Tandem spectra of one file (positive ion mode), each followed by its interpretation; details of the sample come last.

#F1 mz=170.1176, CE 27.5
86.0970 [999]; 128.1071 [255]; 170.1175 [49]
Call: C9H16NO2+; most likely C9H15NO2 as [M+H]+. No structure assigned.
Assigned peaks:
- 86.0970: C5H12N+ (C4H4O2 lost)
- 128.1071: C7H14NO+ (C2H2O lost)
- 170.1175: C9H16NO2+ precursor

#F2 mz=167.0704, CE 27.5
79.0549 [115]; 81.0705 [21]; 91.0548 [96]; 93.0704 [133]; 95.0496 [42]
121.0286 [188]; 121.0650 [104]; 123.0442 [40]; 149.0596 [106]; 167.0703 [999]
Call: C9H11O3+; most likely C9H10O3 as [M+H]+. No structure assigned.
Assigned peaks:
- 79.0549: C6H7+ (C3H4O3 lost)
- 81.0705: C6H9+ (C3H2O3 lost)
- 91.0548: C7H7+ (C2H4O3 lost)
- 93.0704: C7H9+ (C2H2O3 lost)
- 95.0496: C6H7O+ (C3H4O2 lost)
- 121.0286: C7H5O2+ (C2H6O lost)
- 121.0650: C8H9O+ (CH2O2 lost)
- 123.0442: C7H7O2+ (C2H4O lost)
- 149.0596: C9H9O2+ (H2O lost)
- 167.0703: C9H11O3+ precursor

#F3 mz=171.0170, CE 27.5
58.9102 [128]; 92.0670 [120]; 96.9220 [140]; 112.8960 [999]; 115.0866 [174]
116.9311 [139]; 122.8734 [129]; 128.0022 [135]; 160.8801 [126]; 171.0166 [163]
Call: Likely inorganic or metal-containing ion.

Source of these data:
Species named by the depositors: Ardisia japonica
MS platform: Q Exactive
Dataset: Reference metabolome of Ardisia japonica, several tissues, redundant spectra removed
